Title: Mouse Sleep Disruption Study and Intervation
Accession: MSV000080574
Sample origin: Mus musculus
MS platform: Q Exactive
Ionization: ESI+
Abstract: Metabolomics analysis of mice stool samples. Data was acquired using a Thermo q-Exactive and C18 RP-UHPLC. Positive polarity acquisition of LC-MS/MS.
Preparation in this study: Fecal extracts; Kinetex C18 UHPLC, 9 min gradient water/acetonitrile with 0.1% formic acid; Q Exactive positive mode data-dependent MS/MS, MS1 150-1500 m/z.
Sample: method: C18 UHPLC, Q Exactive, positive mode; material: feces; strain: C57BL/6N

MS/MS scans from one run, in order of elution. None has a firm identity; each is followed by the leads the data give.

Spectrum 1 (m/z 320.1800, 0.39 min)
strong (>30%): 72.081 [C4H10N+] 86.096 [C5H12N+] 173.128 [C8H17N2O2+ loss of C5H9NO4] 187.144 [C9H19N2O2+ loss of C4H7NO4] 201.123 [C9H17N2O3+ loss of C4H9NO3] 267.133 [C13H19N2O4+ loss of 2 H2O + NH3]
medium (5-30%): 74.060 [C3H8NO+] 101.071 [C4H9N2O+] 110.071 [C5H8N3+] 132.102 [C6H14NO2+ loss of C7H12N2O4]
Call: Tentatively Thr-Ile-Ser, CCC(C)C(NC(=O)C(N)C(C)O)C(=O)NC(CO)C(=O)O or a related isomer (C13H25N3O6, [M+H]+).

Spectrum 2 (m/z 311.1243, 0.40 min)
strong (>30%): 136.076
medium (5-30%): 70.065 [C4H8N+] 84.044 [C4H6NO+] 84.081 [C5H10N+] 86.096 [C5H12N+] 132.102 [C6H14NO2+ loss of C8H5NO4] 137.079 148.060 [C5H10NO4+ loss of C9H9NO2] 276.089 311.123 [C14H19N2O6+ precursor]
Call: Tentatively tyrosylglutamic acid, NC(Cc1ccc(O)cc1)C(=O)NC(CCC(=O)O)C(=O)O or a related isomer (C14H18N2O6, [M+H]+).
Candidates for C14H18N2O6 [M+H]+, with the chance of each: tyrosylglutamic acid, NC(Cc1ccc(O)cc1)C(=O)NC(CCC(=O)O)C(=O)O 0.36 | not listed 0.64

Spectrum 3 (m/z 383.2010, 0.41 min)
strong (>30%): 86.096 [C5H12N+] 110.071 [C5H8N3+] 132.102 [C6H14NO2+]
medium (5-30%): 136.076 137.046 [C5H5N4O+] 156.077 [C6H10N3O2+] 223.108 [C11H15N2O3+ loss of C5H12N4O2] 252.109 [C10H14N5O3+ loss of C6H13NO2] 253.093 [C10H13N4O4+ loss of C6H14N2O] 383.200 [C16H27N6O5+ precursor]
Call: Best ion formula, uncertain: C16H27N6O5+. This scan alone may not settle the call.

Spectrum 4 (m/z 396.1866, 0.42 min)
strong (>30%): 200.128 [C10H18NO3+ loss of C6H12O7] 246.133 [C11H20NO5+ loss of C5H10O5]
medium (5-30%): 73.029 [C3H5O2+] 86.096 [C5H12N+] 110.071 218.139 [C10H20NO4+ loss of C6H10O6] 228.123 [C11H18NO4+ loss of C5H12O6] 247.137 311.159 378.176 [C16H28NO9+ loss of H2O]
Call: C16H30NO10+; most likely C16H29NO10 as [M+H]+. No structure assigned.

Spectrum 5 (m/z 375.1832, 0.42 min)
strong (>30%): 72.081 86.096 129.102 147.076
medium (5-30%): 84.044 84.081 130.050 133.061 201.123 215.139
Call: By mass alone: 147.076 C5H11N2O3+, 130.050 C5H8NO3+, 86.096 C5H12N+, 84.081 C5H10N+, 84.044 C4H6NO+, 72.081 C4H10N+. Possible markers: 86.096 (leucine or isoleucine immonium), 84.081 (lysine or pipecolate immonium), 84.044 (glutamate or glutamine fragment).

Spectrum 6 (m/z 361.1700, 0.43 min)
strong (>30%): 72.081 [C4H10N+] 84.044 [C4H6NO+] 86.096 [C5H12N+] 129.102 130.050 [C5H8NO3+] 133.061 [C4H9N2O3+] 147.076 [C5H11N2O3+] 187.144 [C9H19N2O2+ loss of C5H6N2O5] 201.123 [C9H17N2O3+ loss of C5H8N2O4]
medium (5-30%): 118.086 [C5H12NO2+]
Call: C14H25N4O7+; most likely C14H24N4O7 as [M+H]+. No structure assigned.
Candidates for C14H24N4O7 [M+H]+, with the chance of each: Glu-Val-Asn, CC(C)C(NC(=O)C(N)CCC(=O)O)C(=O)NC(CC(N)=O)C(=O)O 0.09 | Glu-Asn-Val, CC(C)C(NC(=O)C(CC(N)=O)NC(=O)C(N)CCC(=O)O)C(=O)O 0.03 | not listed 0.88

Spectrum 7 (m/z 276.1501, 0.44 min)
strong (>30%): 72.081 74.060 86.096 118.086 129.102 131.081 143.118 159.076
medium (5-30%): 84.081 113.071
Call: By mass alone: 131.081 C5H11N2O2+, 113.071 C5H9N2O+, 86.096 C5H12N+, 84.081 C5H10N+, 74.060 C3H8NO+, 72.081 C4H10N+. Possible markers: 86.096 (leucine or isoleucine immonium), 84.081 (lysine or pipecolate immonium).

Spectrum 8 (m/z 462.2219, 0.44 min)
strong (>30%): 72.081 [C4H10N+] 86.096 [C5H12N+]
medium (5-30%): 74.060 [C3H8NO+] 84.044 [C4H6NO+] 84.081 [C5H10N+] 101.071 [C4H9N2O+] 129.066 [C5H9N2O2+] 129.102 187.108 [C8H15N2O3+] 244.092 [C9H14N3O5+]
Call: Best ion formula, uncertain: C18H32N5O9+.

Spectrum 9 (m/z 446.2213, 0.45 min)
strong (>30%): 72.081 [C4H10N+] 84.081 [C5H10N+] 86.096 [C5H12N+] 129.102
medium (5-30%): 70.065 [C4H8N+] 84.044 [C4H6NO+] 102.055 [C4H8NO2+] 147.076 [C5H11N2O3+] 187.071 [C7H11N2O4+] 201.087 [C8H13N2O4+]
Call: Best ion formula, uncertain: C18H32N5O8+. This scan alone may not settle the call.

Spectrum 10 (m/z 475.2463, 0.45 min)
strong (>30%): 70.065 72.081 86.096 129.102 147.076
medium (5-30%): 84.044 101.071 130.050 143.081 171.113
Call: By mass alone: 147.076 C5H11N2O3+, 143.081 C6H11N2O2+, 130.050 C5H8NO3+, 101.071 C4H9N2O+, 86.096 C5H12N+, 84.044 C4H6NO+, 72.081 C4H10N+, 70.065 C4H8N+. Possible markers: 86.096 (leucine or isoleucine immonium), 84.044 (glutamate or glutamine fragment), 70.065 (proline immonium). Ranked ion formulas (unconfirmed): C22H39N2O7S+ 0.35.

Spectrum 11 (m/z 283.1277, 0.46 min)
strong (>30%): 74.060 [C3H8NO+] 182.081 [C9H12NO3+ loss of C4H7NO2]
medium (5-30%): 56.050 [C3H6N+] 70.065 [C4H8N+] 136.076 141.102 [C7H13N2O+ loss of C6H6O4] 165.054 [C9H9O3+ loss of C4H10N2O2] 169.097 [C8H13N2O2+ loss of C5H6O3] 237.123 [C12H17N2O3+ loss of CH2O2] 283.128 [C13H19N2O5+ precursor]
Call: [M+H]+ of C13H18N2O5; probably Thr-Tyr, CC(O)C(N)C(=O)NC(Cc1ccc(O)cc1)C(=O)O or a near isomer.
Candidates for C13H18N2O5 [M+H]+, with the chance of each: Thr-Tyr, CC(O)C(N)C(=O)NC(Cc1ccc(O)cc1)C(=O)O 0.75 | not listed 0.25

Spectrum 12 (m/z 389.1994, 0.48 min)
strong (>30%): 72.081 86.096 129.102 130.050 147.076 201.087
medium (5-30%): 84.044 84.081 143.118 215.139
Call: By mass alone: 147.076 C5H11N2O3+, 130.050 C5H8NO3+, 86.096 C5H12N+, 84.081 C5H10N+, 84.044 C4H6NO+, 72.081 C4H10N+. Possible markers: 86.096 (leucine or isoleucine immonium), 84.081 (lysine or pipecolate immonium), 84.044 (glutamate or glutamine fragment).

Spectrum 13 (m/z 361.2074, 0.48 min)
strong (>30%): 72.081 [C4H10N+] 86.096 [C5H12N+] 118.086 [C5H12NO2+] 187.144 [C9H19N2O2+ loss of C6H10N2O4]
medium (5-30%): 74.060 [C3H8NO+] 84.044 [C4H6NO+] 120.065 129.102 147.076 [C5H11N2O3+] 215.139 [C10H19N2O3+ loss of C5H10N2O3]
Call: Tentatively Leu-Gln-Thr, CC(C)CC(N)C(=O)NC(CCC(N)=O)C(=O)NC(C(=O)O)C(C)O or a related isomer (C15H28N4O6, [M+H]+).
Candidates for C15H28N4O6 [M+H]+, with the chance of each: Leu-Gln-Thr, CC(C)CC(N)C(=O)NC(CCC(N)=O)C(=O)NC(C(=O)O)C(C)O 0.33 | Leu-Thr-Gln, CC(C)CC(N)C(=O)NC(C(=O)NC(CCC(N)=O)C(=O)O)C(C)O 0.05 | Ile-Gln-Thr, CCC(C)C(N)C(=O)NC(CCC(N)=O)C(=O)NC(C(=O)O)C(C)O 0.05 | not listed 0.57

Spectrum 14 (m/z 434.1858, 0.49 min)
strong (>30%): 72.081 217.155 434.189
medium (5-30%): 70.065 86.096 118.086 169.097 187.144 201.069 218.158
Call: By mass alone: 118.086 C5H12NO2+, 86.096 C5H12N+, 72.081 C4H10N+, 70.065 C4H8N+. Possible markers: 86.096 (leucine or isoleucine immonium).

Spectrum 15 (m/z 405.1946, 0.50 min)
strong (>30%): 72.081 [C4H10N+] 74.060 [C3H8NO+] 86.096 [C5H12N+] 173.128 [C8H17N2O2+] 201.123 [C9H17N2O3+]
medium (5-30%): 118.086 [C5H12NO2+] 159.076 [C6H11N2O3+] 187.071 [C7H11N2O4+] 217.082 [C8H13N2O5+ loss of C8H16N2O3] 219.134 [C9H19N2O4+ loss of C7H10N2O4]
Call: C16H29N4O8+; most likely C16H28N4O8 as [M+H]+. No structure assigned.

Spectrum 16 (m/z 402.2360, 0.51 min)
strong (>30%): 70.065 [C4H8N+] 72.081 [C4H10N+] 86.096 [C5H12N+] 156.077 [C6H10N3O2+]
medium (5-30%): 84.081 [C5H10N+] 133.061 [C4H9N2O3+] 143.118 [C7H15N2O+] 147.076 [C5H11N2O3+] 171.113 [C8H15N2O2+] 171.149 [C9H19N2O+]
Call: Best ion formula, uncertain: C17H32N5O6+. This ion alone may not settle the call.

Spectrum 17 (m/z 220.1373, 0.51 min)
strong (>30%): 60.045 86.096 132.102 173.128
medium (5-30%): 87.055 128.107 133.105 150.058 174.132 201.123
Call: Tentatively Serylleucine, CC(C)CC(NC(=O)C(N)CO)C(=O)O or a related isomer (C9H18N2O4, [M+H]+). What was isolated is the M+1 isotope of that ion.

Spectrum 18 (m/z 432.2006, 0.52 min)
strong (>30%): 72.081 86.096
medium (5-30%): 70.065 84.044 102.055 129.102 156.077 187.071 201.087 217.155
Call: By mass alone: 102.055 C4H8NO2+, 86.096 C5H12N+, 84.044 C4H6NO+, 72.081 C4H10N+, 70.065 C4H8N+. Possible markers: 86.096 (leucine or isoleucine immonium), 84.044 (glutamate or glutamine fragment), 70.065 (proline immonium).

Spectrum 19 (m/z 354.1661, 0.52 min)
strong (>30%): 70.065 [C4H8N+] 110.071 [C5H8N3+] 120.081 136.076 182.081 [C9H12NO3+ loss of C7H12N2O3]
medium (5-30%): 84.081 [C5H10N+] 86.096 [C5H12N+] 127.050 [C5H7N2O2+] 165.055 [C9H9O3+ loss of C7H15N3O3] 169.097 [C8H13N2O2+ loss of C8H11NO4]
Call: C16H24N3O6+; most likely C16H23N3O6 as [M+H]+. No structure assigned. This scan alone may not settle the call.
Candidates for C16H23N3O6 [M+H]+, with the chance of each: Thr-Ala-Tyr, CC(NC(=O)C(N)C(C)O)C(=O)NC(Cc1ccc(O)cc1)C(=O)O 0.13 | Ala-Thr-Tyr, CC(N)C(=O)NC(C(=O)NC(Cc1ccc(O)cc1)C(=O)O)C(C)O 0.09 | not listed 0.78

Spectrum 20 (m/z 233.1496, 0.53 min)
strong (>30%): 74.060 [C3H8NO+ loss of C7H13NO3]
medium (5-30%): 56.050 [C3H6N+ loss of C7H15NO4] 72.081 [C4H10N+ loss of C6H11NO4] 86.096 [C5H12N+ loss of C5H9NO4] 101.071 [C4H9N2O+ loss of C6H12O3] 132.102 [C6H14NO2+ loss of C4H7NO2] 187.144 [C9H19N2O2+ loss of CH2O2] 233.149 [C10H21N2O4+ precursor]
weak (<5%): 134.081 [C5H12NO3+ loss of C5H9NO] 215.139 [C10H19N2O3+ loss of H2O]
Call: C10H21N2O4+; most likely C10H20N2O4 as [M+H]+. No structure assigned. Likely class: Carboxylic acids and derivatives.
Candidates for C10H20N2O4 [M+H]+, with the chance of each: Threonylleucine, CC(C)CC(NC(=O)C(N)C(C)O)C(=O)O 0.30 | Thr-Ile, CCC(C)C(NC(=O)C(N)C(C)O)C(=O)O 0.10 | not listed 0.60

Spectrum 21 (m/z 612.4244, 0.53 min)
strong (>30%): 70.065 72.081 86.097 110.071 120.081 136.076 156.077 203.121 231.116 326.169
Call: By mass alone: 86.097 C5H12N+, 72.081 C4H10N+, 70.065 C4H8N+. Possible markers: 86.097 (leucine or isoleucine immonium), 70.065 (proline immonium).

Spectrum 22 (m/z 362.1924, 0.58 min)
strong (>30%): 86.096 [C5H12N+] 120.065 215.139 [C10H19N2O3+ loss of C5H9NO4]
medium (5-30%): 70.065 [C4H8N+] 74.060 [C3H8NO+] 84.044 [C4H6NO+] 102.055 [C4H8NO2+] 187.144 [C9H19N2O2+ loss of C6H9NO5] 197.128 [C10H17N2O2+ loss of C5H11NO5] 243.134 [C11H19N2O4+ loss of C4H9NO3]
Call: Tentatively Leu-Thr-Glu, CC(C)CC(N)C(=O)NC(C(=O)NC(CCC(=O)O)C(=O)O)C(C)O or a related isomer (C15H27N3O7, [M+H]+). Likely class: Polypeptides.
Candidates for C15H27N3O7 [M+H]+, with the chance of each: Leu-Glu-Thr, CC(C)CC(N)C(=O)NC(CCC(=O)O)C(=O)NC(C(=O)O)C(C)O 0.09 | Ile-Glu-Thr, CCC(C)C(N)C(=O)NC(CCC(=O)O)C(=O)NC(C(=O)O)C(C)O 0.05 | Leu-Thr-Glu, CC(C)CC(N)C(=O)NC(C(=O)NC(CCC(=O)O)C(=O)O)C(C)O 0.04 | not listed 0.82

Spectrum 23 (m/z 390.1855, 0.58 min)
strong (>30%): 86.096 [C5H12N+] 148.060 [C5H10NO4+] 215.139 [C10H19N2O3+ loss of C6H9NO5]
medium (5-30%): 72.081 [C4H10N+] 84.044 [C4H6NO+] 102.055 [C4H8NO2+] 130.050 [C5H8NO3+] 187.144 [C9H19N2O2+] 197.128 [C10H17N2O2+ loss of C6H11NO6] 203.139 [C9H19N2O3+ loss of C7H9NO5]
Call: Tentatively Leu-Glu-Glu, CC(C)CC(N)C(=O)NC(CCC(=O)O)C(=O)NC(CCC(=O)O)C(=O)O or a related isomer (C16H27N3O8, [M+H]+).
Candidates for C16H27N3O8 [M+H]+, with the chance of each: Leu-Glu-Glu, CC(C)CC(N)C(=O)NC(CCC(=O)O)C(=O)NC(CCC(=O)O)C(=O)O 0.40 | Ile-Glu-Glu, CCC(C)C(N)C(=O)NC(CCC(=O)O)C(=O)NC(CCC(=O)O)C(=O)O 0.06 | not listed 0.54

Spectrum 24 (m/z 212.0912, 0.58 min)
strong (>30%): 69.070 [C5H9+ loss of C5H5NO4] 72.081 [C4H10N+ loss of C6H4O4] 84.081 [C5H10N+ loss of C5H4O4] 86.096 110.024 [C5H4NO2+ loss of C5H10O2] 110.071 120.081 156.077 166.086 [C9H12NO2+ loss of CH2O2] 184.097 [C9H14NO3+ loss of CO]
Call: Ion formula C10H14NO4+; adduct and structure open.

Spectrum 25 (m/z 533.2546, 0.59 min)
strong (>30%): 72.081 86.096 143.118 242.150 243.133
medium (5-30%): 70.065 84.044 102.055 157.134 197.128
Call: By mass alone: 157.134 C8H17N2O+, 102.055 C4H8NO2+, 86.096 C5H12N+, 84.044 C4H6NO+, 72.081 C4H10N+, 70.065 C4H8N+. Possible markers: 86.096 (leucine or isoleucine immonium), 84.044 (glutamate or glutamine fragment), 70.065 (proline immonium).

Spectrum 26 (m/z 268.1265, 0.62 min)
strong (>30%): 70.065 [C4H8N+ loss of C6H11N2NaO4] 84.081 [C5H10N+ loss of C5H9N2NaO4] 86.096 [C5H12N+ loss of C5H7N2NaO4] 110.071 [C5H8N3+ loss of C5H11NaO4] 120.081 129.102 155.043 [C4H8N2NaO3+ loss of C6H11NO] 156.077 [C6H10N3O2+ loss of C4H9NaO2] 268.126 [C10H19N3NaO4+ precursor]
medium (5-30%): 120.044 [C7H6NO+ loss of C3H13N2NaO3]
Call: C10H19N3NaO4+; most likely C10H19N3O4 as [M+Na]+. No structure assigned.

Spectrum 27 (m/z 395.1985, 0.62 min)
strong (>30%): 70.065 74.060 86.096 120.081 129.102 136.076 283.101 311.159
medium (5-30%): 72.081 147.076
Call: By mass alone: 147.076 C5H11N2O3+, 86.096 C5H12N+, 74.060 C3H8NO+, 72.081 C4H10N+, 70.065 C4H8N+. Possible markers: 86.096 (leucine or isoleucine immonium), 70.065 (proline immonium).

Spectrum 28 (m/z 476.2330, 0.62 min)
strong (>30%): 86.096 [C5H12N+] 157.133 [C8H17N2O+] 185.128 [C9H17N2O2+]
medium (5-30%): 70.065 [C4H8N+] 72.081 [C4H10N+] 74.060 [C3H8NO+] 84.044 [C4H6NO+] 102.055 [C4H8NO2+] 201.123 [C9H17N2O3+] 217.082 [C8H13N2O5+]
Call: Best ion formula, uncertain: C19H34N5O9+. This scan alone may not settle the call.

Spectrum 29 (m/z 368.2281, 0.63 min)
strong (>30%): 110.071 [C5H8N3+] 209.140 [C10H17N4O+ loss of C7H13NO3] 237.134 [C11H17N4O2+ loss of C6H13NO2]
medium (5-30%): 72.081 [C4H10N+] 86.096 [C5H12N+] 136.076 164.118 [C9H14N3+] 223.155 [C11H19N4O+ loss of C6H11NO3] 251.150 [C12H19N4O2+ loss of C5H11NO2] 368.229 [C17H30N5O4+ precursor]
Call: C17H30N5O4+; most likely C17H29N5O4 as [M+H]+. No structure assigned.
Candidates for C17H29N5O4 [M+H]+, with the chance of each: CCC(C)C(NC(=O)C(NC(=O)C(N)Cc1cnc[nH]1)C(C)C)C(=O)O 0.17 | CC(C)CC(NC(=O)C(NC(=O)C(N)Cc1cnc[nH]1)C(C)C)C(=O)O 0.06 | not listed 0.77

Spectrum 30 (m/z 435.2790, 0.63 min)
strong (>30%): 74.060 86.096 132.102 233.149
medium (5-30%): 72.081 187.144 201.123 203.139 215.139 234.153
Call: By mass alone: 86.096 C5H12N+, 74.060 C3H8NO+, 72.081 C4H10N+. Possible markers: 86.096 (leucine or isoleucine immonium).

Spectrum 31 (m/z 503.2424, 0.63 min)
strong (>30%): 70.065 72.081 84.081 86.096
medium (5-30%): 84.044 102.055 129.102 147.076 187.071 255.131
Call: By mass alone: 147.076 C5H11N2O3+, 102.055 C4H8NO2+, 86.096 C5H12N+, 84.081 C5H10N+, 84.044 C4H6NO+, 72.081 C4H10N+, 70.065 C4H8N+. Possible markers: 86.096 (leucine or isoleucine immonium), 84.081 (lysine or pipecolate immonium), 84.044 (glutamate or glutamine fragment). Ranked ion formulas (unconfirmed): C23H39N2O8S+ 0.14.

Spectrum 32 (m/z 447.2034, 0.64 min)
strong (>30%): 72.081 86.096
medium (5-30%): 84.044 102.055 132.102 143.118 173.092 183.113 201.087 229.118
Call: By mass alone: 173.092 C7H13N2O3+, 143.118 C7H15N2O+, 102.055 C4H8NO2+, 86.096 C5H12N+, 84.044 C4H6NO+, 72.081 C4H10N+. Possible markers: 86.096 (leucine or isoleucine immonium), 84.044 (glutamate or glutamine fragment).

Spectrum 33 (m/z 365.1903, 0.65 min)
strong (>30%): 70.065 [C4H8N+] 86.096 [C5H12N+] 110.071 120.081 130.050 [C5H8NO3+] 147.076 [C5H11N2O3+] 157.097 [C7H13N2O2+] 251.150 [C11H23O6+ loss of C4H6N2O2] 281.149 [C14H21N2O4+ loss of CH8O4] 311.159 [C15H23N2O5+ loss of 3 H2O]
Call: C15H29N2O8+; most likely C15H28N2O8 as [M+H]+. No structure assigned.

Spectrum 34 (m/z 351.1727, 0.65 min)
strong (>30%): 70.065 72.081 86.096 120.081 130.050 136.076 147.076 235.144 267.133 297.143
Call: By mass alone: 147.076 C5H11N2O3+, 130.050 C5H8NO3+, 86.096 C5H12N+, 72.081 C4H10N+, 70.065 C4H8N+. Possible markers: 86.096 (leucine or isoleucine immonium), 70.065 (proline immonium).
